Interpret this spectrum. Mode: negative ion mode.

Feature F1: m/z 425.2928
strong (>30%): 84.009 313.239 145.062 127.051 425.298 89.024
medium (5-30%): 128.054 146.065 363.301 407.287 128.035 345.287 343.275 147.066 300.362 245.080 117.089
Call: No confident formula. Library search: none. The spectrum may be mixed. RT = 84 s Energy setting: 30.

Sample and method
Source: Helicoverpa armigera
Instrument: Thermo Fusion Tribrid Orbitrap
Preparation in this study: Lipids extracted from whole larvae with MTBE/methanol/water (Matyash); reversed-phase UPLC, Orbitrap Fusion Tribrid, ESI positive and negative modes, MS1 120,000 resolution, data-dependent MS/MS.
Time: mid response (12-24 h)
Method: negative mode
Treatment: artificial diet (control)
Material: whole larvae
Medium: artificial diet
Dataset: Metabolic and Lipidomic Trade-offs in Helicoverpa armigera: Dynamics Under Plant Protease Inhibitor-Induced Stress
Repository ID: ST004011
